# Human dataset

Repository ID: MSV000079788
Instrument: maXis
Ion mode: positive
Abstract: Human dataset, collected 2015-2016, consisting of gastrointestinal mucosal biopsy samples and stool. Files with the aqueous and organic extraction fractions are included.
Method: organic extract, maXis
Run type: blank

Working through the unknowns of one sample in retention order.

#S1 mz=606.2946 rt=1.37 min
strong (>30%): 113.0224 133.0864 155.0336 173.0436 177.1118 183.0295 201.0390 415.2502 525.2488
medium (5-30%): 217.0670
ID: Unknown.

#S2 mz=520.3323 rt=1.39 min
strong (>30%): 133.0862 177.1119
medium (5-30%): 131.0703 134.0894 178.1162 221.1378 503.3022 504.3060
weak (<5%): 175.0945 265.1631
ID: Best ion formula, uncertain: C22H50NO12+. The call may need more than this one scan.
Annotated peaks: m/z 131.0703 C6H11O3+ | m/z 133.0862 C6H13O3+ | m/z 175.0945 C8H15O4+ | m/z 177.1119 C8H17O4+ | m/z 221.1378 C10H21O5+ | m/z 265.1631 C12H25O6+ | m/z 503.3022 C22H47O12+ (loss of NH3)
Candidates for C22H46O12 [M+NH4]+, with the chance of each: undecaethylene glycol, OCCOCCOCCOCCOCCOCCOCCOCCOCCOCCOCCO (0.51) | something else (0.49)

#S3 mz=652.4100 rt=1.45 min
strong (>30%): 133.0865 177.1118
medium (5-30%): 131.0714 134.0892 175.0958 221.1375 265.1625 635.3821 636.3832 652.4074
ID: [M+NH4]+ of C28H58O15, probably HO-PEG14-OH, OCCOCCOCCOCCOCCOCCOCCOCCOCCOCCOCCOCCOCCOCCO. Class: Organooxygen compounds.
Annotated peaks: m/z 133.0865 C6H13O3+ (piece *CCOCCOCCO) | m/z 175.0958 C8H15O4+ | m/z 177.1118 C8H17O4+ (piece *CCOCCOCCOCCO) | m/z 221.1375 C10H21O5+ (piece *CCOCCOCCOCCOCCO) | m/z 265.1625 C12H25O6+ (piece *CCOCCOCCOCCOCCOCCO) | m/z 635.3821 C28H59O15+ (loss of NH3) | m/z 652.4074 C28H62NO15+ precursor
Candidates for C28H58O15 [M+NH4]+, with the chance of each: HO-PEG14-OH, OCCOCCOCCOCCOCCOCCOCCOCCOCCOCCOCCOCCOCCOCCO (0.84) | something else (0.16)

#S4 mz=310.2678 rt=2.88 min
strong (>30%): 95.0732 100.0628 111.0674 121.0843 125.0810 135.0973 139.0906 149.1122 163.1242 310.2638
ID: Small ions: 121.0843 C5H13O3+.

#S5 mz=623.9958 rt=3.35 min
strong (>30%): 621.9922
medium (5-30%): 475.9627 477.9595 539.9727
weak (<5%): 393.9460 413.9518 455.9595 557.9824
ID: Reads as inorganic or metal-containing ion.

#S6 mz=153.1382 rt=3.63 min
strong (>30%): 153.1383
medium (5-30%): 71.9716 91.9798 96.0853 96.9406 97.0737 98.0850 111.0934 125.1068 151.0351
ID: Ion formula C9H17N2+; adduct and structure open.

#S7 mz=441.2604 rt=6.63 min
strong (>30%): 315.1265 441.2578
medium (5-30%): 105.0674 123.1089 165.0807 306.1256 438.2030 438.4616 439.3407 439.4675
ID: Unassigned.

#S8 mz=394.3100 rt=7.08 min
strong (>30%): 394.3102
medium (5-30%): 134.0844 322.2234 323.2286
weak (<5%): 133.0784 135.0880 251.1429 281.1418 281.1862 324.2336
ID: Ranked ion formulas (unconfirmed): C20H45NO4P+ (score 0.16, explains 58%).

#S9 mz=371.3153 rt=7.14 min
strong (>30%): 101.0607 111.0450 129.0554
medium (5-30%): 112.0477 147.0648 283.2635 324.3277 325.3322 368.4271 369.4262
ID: Best ion formula, uncertain: C22H43O4+. The call may need more than this one scan.
Annotated peaks: m/z 101.0607 C5H9O2+ | m/z 111.0450 C6H7O2+ | m/z 129.0554 C6H9O3+ | m/z 147.0648 C6H11O4+ | m/z 283.2635 C18H35O2+ (loss of C4H8O2)
Candidates for C22H42O4 [M+H]+, with the chance of each: Di(2-ethylhexyl) adipate, CCCCC(CC)COC(=O)CCCCC(=O)OCC(CC)CCCC (0.34) | Dioctyl adipate, CCCCCCCCOC(=O)CCCCC(=O)OCCCCCCCC (0.05) | something else (0.61)

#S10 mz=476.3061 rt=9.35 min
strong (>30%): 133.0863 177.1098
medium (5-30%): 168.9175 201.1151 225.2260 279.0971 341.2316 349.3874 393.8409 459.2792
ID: Best ion formula, uncertain: C20H46NO11+. Much of the strong signal is not assigned to this ion.

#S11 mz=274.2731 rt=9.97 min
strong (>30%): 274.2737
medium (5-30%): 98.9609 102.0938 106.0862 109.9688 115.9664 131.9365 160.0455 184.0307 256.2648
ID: Best ion formula, uncertain: C16H36NO2+.

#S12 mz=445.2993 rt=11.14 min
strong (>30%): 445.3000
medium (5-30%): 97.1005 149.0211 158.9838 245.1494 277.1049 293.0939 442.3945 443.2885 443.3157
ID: Small ions: 97.1005 C7H13+.

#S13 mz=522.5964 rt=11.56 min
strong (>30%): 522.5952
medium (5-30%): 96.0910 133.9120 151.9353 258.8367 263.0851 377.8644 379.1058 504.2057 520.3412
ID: Best ion formula, uncertain: C36H76N+. Much of the strong signal is not assigned to this ion.

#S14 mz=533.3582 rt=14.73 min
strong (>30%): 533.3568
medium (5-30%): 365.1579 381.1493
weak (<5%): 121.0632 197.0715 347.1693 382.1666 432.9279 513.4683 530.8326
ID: No annotation.

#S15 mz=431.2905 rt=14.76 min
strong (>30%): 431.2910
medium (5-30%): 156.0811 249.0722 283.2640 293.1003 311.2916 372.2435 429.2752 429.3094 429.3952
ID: Small ions: 156.0811 C11H10N+.

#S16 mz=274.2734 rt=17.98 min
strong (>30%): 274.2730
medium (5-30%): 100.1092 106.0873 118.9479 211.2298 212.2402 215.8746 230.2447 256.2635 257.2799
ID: Ion formula C16H36NO2+; adduct and structure open.

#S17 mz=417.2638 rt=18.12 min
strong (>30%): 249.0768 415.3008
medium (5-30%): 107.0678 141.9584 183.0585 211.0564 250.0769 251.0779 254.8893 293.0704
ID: Best ion formula, uncertain: C25H37O5+. Much of the strong signal is not assigned to this ion.

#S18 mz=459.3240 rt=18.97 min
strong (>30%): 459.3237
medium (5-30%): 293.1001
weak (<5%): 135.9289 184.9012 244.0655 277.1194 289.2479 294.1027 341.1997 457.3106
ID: No confident match or formula.

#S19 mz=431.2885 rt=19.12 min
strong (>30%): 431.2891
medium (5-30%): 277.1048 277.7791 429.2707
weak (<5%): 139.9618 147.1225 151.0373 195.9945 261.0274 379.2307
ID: Small ions: 147.1225 C5H15N4O+.

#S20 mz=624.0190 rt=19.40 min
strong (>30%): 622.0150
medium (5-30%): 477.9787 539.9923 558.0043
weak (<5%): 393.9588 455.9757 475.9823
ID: Reads as inorganic or metal-containing ion.
